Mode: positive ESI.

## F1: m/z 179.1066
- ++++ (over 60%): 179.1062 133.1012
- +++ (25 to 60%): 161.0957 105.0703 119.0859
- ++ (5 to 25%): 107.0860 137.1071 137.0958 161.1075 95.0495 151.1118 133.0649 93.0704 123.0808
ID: Mass differences fit H2O to 161.0957, CO to 151.1118, C2H2O to 137.0958, C2H4O2 to 119.0859. Fragments: 161.0957 C11H13O+, 119.0859 C9H11+, 105.0703 C8H9+. C11H15O2+; most likely C11H14O2 as [M+H]+. No structure assigned. RT 298 s.
Structure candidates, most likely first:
- Loliolide, CC1(C)CC(O)CC2(C)OC(=O)C=C12 as [M+H-H2O]+, p=0.19
- 4a,7-dimethyl-6,8a-dihydro-5H-chromen-2-one, CC1=CC2OC(=O)C=CC2(C)CC1 as [M+H]+, p=0.04
- none of these, p=0.77

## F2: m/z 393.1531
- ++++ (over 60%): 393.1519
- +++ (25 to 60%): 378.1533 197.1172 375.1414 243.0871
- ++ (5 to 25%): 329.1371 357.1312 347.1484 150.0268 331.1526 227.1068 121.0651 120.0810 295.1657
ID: Mass differences fit CH2O2 to 347.1484, CH2O2 + H2O to 329.1371. Fragments with one fitting formula: 121.0651 C8H9O+, 120.0810 C8H10N+. Formula: undetermined. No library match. RT 290 s.

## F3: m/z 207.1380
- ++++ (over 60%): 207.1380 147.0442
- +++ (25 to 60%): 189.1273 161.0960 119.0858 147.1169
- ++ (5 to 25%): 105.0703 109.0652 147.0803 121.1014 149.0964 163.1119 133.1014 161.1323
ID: Mass differences fit H2O to 189.1273, CH2O2 to 161.1323, C2H6O to 161.0960, C2H4O2 to 147.1169. Fragments: 189.1273 C13H17O+, 161.0960 C11H13O+, 147.1169 C11H15+, 119.0858 C9H11+. Ion formula C13H19O2+; adduct and structure open. RT 280 s.

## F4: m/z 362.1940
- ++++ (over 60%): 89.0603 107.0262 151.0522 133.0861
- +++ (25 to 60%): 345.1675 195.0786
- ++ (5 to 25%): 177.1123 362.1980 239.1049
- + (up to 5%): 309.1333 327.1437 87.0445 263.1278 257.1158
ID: Mass differences fit NH3 to 345.1675. Fragment formulas: 107.0262 C4H8ClO+, 89.0603 C4H9O2+. Tentatively OCCOCCOCCOCCOCCOCCOCCCl (C14H29ClO7, [M+NH4]+). Class: Organooxygen compounds. RT 281 s.
Structure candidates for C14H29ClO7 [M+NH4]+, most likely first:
- OCCOCCOCCOCCOCCOCCOCCCl, p=0.62
- none of these, p=0.38

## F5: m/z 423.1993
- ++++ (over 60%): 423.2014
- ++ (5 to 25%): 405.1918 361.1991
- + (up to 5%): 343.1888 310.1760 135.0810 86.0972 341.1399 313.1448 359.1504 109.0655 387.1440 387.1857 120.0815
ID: Tentative composition C20H32NaO8+. This scan alone may not settle the call. RT 281 s.

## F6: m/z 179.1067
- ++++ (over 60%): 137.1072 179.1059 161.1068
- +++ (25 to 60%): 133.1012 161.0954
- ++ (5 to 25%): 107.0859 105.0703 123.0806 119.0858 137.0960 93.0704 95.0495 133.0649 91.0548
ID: Mass differences fit C2H2O to 137.0960, C2H4O2 to 119.0858. Ion formula C11H15O2+; adduct and structure open. RT 286 s.

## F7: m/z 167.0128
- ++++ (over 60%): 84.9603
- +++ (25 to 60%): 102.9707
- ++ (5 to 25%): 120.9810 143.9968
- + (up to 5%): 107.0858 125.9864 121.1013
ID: Likely inorganic or metal-containing ion. RT 295 s.

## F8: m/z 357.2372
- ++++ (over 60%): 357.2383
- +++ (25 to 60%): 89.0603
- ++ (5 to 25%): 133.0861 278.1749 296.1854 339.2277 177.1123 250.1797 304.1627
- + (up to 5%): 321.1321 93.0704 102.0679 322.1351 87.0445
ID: Mass differences fit H2O to 339.2277. Fragments with one fitting formula: 93.0704 C7H9+, 89.0603 C4H9O2+, 87.0445 C4H7O2+. Formula candidates: C18H33N2O5+ (score 0.73, explains 73%). Top candidate: [M+H]+ of C18H32N2O5. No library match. RT 294 s.

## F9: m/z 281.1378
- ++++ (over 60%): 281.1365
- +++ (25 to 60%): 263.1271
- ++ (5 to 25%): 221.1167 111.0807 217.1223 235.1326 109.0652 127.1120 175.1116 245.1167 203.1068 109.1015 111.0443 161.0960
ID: Mass differences fit H2O to 263.1271, CH2O2 to 235.1326, C2H4O2 to 221.1167, CH2O2 + H2O to 217.1223. Fragments with one fitting formula: 127.1120 C8H15O+, 111.0807 C7H11O+, 109.0652 C7H9O+. Formula: undetermined. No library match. RT 305 s.

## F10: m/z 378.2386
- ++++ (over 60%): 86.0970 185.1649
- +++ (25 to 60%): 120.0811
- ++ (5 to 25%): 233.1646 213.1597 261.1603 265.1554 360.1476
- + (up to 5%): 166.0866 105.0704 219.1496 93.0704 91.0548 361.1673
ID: Tentatively Ile-Val-Phe, CCC(C)C(N)C(=O)NC(C(=O)NC(Cc1ccccc1)C(=O)O)C(C)C or a related isomer (C20H31N3O4, [M+H]+). Class: Polypeptides. RT 289 s.
Structure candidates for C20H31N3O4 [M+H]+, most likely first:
- Ile-Val-Phe, CCC(C)C(N)C(=O)NC(C(=O)NC(Cc1ccccc1)C(=O)O)C(C)C, p=0.13
- Leu-Val-Phe, CC(C)CC(N)C(=O)NC(C(=O)NC(Cc1ccccc1)C(=O)O)C(C)C, p=0.10
- Val-Leu-Phe, CC(C)CC(NC(=O)C(N)C(C)C)C(=O)NC(Cc1ccccc1)C(=O)O, p=0.07
- Val-Ile-Phe, CCC(C)C(NC(=O)C(N)C(C)C)C(=O)NC(Cc1ccccc1)C(=O)O, p=0.06
- none of these, p=0.64

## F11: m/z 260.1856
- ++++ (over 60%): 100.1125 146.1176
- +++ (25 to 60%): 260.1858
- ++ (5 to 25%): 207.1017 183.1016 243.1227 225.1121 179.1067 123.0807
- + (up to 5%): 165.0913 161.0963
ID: Fragments: 183.1016 C10H15O3+, 179.1067 C11H15O2+, 165.0913 C10H13O2+, 146.1176 C7H16NO2+, 123.0807 C8H11O+, 100.1125 C6H14N+. Tentative composition C13H26NO4+. Class: Carboxylic acids and derivatives. RT 279 s.

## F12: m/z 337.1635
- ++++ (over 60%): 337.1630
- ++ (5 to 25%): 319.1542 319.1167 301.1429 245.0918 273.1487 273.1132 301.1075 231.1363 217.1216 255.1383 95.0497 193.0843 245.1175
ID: Mass differences fit H2O to 319.1542, 2 H2O to 301.1429, CH2O2 + H2O to 273.1487. Fragments with one fitting formula: 95.0497 C6H7O+. Formula: undetermined. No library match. RT 293 s.

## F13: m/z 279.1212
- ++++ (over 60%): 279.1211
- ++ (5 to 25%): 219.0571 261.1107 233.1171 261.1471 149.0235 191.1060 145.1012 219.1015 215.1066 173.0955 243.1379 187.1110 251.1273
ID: Mass differences fit H2O to 261.1107, CH2O2 to 233.1171, C2H4O2 to 219.1015, CH2O2 + H2O to 215.1066. Formula: undetermined. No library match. RT 307 s.

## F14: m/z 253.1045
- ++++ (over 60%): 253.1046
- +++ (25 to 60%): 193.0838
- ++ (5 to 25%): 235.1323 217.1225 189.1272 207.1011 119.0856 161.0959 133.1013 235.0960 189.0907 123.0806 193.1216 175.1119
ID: Mass differences fit C2H4O2 to 193.0838. C11H18NaO5+; most likely C11H18O5 as [M+Na]+. No structure assigned. RT 295 s.

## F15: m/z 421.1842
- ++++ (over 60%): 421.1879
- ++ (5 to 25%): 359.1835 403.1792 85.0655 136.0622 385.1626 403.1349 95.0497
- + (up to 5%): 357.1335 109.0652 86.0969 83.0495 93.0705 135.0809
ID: Fragments with one fitting formula: 136.0622 C5H6N5+, 95.0497 C6H7O+, 85.0655 C5H9O+. Formula: undetermined. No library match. RT 293 s.

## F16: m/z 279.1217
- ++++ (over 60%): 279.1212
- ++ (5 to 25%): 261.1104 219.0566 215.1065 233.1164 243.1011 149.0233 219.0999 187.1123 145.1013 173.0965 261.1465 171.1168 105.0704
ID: Mass differences fit 2 H2O to 243.1011, CH2O2 to 233.1164, CH2O2 + H2O to 215.1065. Fragments with one fitting formula: 171.1168 C13H15+, 105.0704 C8H9+. Formula: undetermined. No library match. RT 287 s.

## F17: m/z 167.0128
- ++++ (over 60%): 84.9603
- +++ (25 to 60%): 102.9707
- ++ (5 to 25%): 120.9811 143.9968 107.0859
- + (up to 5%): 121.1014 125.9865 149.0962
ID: Likely inorganic or metal-containing ion. RT 279 s.

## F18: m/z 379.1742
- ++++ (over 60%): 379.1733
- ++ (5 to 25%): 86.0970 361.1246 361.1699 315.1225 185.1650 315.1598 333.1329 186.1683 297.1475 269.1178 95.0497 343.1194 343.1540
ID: Mass differences fit 2 H2O to 343.1540, C2H6O to 333.1329, CH2O2 + H2O to 315.1598. Fragments with one fitting formula: 95.0497 C6H7O+, 86.0970 C5H12N+. Formula: undetermined. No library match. RT 284 s.

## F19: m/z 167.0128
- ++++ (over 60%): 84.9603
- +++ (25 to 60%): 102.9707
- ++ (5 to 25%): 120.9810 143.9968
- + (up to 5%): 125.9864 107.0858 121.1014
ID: Likely inorganic or metal-containing ion. RT 301 s.

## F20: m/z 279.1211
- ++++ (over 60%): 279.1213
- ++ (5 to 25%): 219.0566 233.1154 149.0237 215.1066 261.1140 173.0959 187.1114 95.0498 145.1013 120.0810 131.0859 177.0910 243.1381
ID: Mass differences fit CH2O2 to 233.1154, CH2O2 + H2O to 215.1066. Fragments with one fitting formula: 131.0859 C10H11+, 120.0810 C8H10N+, 95.0498 C6H7O+. Formula: undetermined. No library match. RT 274 s.

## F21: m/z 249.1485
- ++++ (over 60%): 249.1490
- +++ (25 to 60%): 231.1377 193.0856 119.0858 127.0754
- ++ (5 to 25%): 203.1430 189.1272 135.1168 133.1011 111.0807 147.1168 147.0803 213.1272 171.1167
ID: Mass differences fit H2O to 231.1377, CH2O2 to 203.1430, C4H8 to 193.0856, C2H4O2 to 189.1272. C15H21O3+; most likely C15H20O3 as [M+H]+. No structure assigned. Class: Prenol lipids. RT 288 s.

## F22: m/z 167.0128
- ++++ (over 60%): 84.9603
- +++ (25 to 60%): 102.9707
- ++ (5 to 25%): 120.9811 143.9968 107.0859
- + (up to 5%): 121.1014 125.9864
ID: Likely inorganic or metal-containing ion. RT 307 s.

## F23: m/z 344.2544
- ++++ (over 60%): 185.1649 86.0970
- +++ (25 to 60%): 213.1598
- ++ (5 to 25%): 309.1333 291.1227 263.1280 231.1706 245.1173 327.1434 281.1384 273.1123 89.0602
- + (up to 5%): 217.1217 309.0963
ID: Tentatively Val-Leu-Ile, CCC(C)C(NC(=O)C(CC(C)C)NC(=O)C(N)C(C)C)C(=O)O or a related isomer (C17H33N3O4, [M+H]+). Class: Polypeptides. RT 278 s.

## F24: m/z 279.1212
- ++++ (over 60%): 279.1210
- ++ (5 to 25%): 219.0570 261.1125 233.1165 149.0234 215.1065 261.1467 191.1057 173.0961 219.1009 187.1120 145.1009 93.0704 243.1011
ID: Mass differences fit H2O to 261.1125, CH2O2 to 233.1165, C2H4O2 to 219.1009, CH2O2 + H2O to 215.1065. C13H20NaO5+; most likely C13H20O5 as [M+Na]+. No structure assigned. Another ion of the same compound would help confirm this. RT 293 s.

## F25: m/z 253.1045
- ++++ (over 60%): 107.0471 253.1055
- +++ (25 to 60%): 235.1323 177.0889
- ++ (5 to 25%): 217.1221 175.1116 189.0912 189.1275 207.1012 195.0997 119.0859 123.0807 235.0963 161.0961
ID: Mass differences fit C6H10O4 to 107.0471. C11H18NaO5+; most likely C11H18O5 as [M+Na]+. No structure assigned. This scan alone may not settle the call. RT 278 s.

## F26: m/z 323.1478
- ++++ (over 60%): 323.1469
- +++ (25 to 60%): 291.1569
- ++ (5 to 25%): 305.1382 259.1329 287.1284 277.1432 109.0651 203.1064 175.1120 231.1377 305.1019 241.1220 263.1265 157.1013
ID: Mass differences fit H2O to 305.1382, 2 H2O to 287.1284, CH2O2 to 277.1432, CH2O2 + H2O to 259.1329. Fragments with one fitting formula: 157.1013 C12H13+, 109.0651 C7H9O+. Formula: undetermined. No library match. RT 290 s.

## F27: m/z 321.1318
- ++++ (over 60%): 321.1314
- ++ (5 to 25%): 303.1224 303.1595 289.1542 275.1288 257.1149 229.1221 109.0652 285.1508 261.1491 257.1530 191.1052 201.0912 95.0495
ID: Mass differences fit H2O to 303.1224. Tentative composition C15H22NaO6+. Another ion of the same compound would help confirm this. RT 306 s.

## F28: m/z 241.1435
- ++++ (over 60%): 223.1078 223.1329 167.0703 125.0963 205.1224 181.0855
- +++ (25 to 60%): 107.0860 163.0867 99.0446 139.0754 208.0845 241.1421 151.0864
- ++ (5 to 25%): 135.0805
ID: Mass differences fit H2O to 223.1329, 2 H2O to 205.1224. C13H21O4+; most likely C13H20O4 as [M+H]+. No structure assigned. RT 282 s.

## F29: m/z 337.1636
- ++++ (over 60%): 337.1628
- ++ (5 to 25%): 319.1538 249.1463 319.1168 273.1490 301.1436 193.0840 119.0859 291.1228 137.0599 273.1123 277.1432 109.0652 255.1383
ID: Mass differences fit H2O to 319.1538, 2 H2O to 301.1436, C2H6O to 291.1228, CH2O2 + H2O to 273.1490. Fragments with one fitting formula: 119.0859 C9H11+, 109.0652 C7H9O+. Formula: undetermined. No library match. RT 303 s.

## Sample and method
Source given for the study: environmental samples
Mass spectrometer: Q Exactive
Run details: method: DDA acquisition, positive mode; material: seawater dissolved organic matter
Dataset: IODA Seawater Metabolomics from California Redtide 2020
